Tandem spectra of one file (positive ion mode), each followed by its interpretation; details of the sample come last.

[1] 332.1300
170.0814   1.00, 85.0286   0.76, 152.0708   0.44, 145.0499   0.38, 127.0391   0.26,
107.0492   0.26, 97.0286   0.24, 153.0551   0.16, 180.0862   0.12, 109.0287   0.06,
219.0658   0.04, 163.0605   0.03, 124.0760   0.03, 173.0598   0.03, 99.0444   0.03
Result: Fragments with one fitting formula: 170.0814 C8H12NO3+, 153.0551 C8H9O3+, 152.0708 C8H10NO2+, 145.0499 C6H9O4+, 127.0391 C6H7O3+, 109.0287 C6H5O2+, 107.0492 C7H7O+, 97.0286 C5H5O2+, 85.0286 C4H5O2+. RT = 40 s

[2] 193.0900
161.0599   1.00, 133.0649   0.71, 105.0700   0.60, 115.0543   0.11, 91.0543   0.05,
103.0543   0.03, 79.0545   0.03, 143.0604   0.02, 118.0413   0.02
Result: No confident match or formula. RT = 106 s

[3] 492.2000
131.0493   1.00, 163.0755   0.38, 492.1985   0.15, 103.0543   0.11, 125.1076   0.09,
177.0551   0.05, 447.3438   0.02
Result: Fragments with one fitting formula: 125.1076 C7H13N2+, 103.0543 C8H7+. RT = 120 s

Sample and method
Species: Cucumis melo
Instrument: Q Exactive
Treatment: Pseudomonas 1606 and 3610 together
Material: leaf 5
Title: bacterized plants
Tags: Bacterized plants
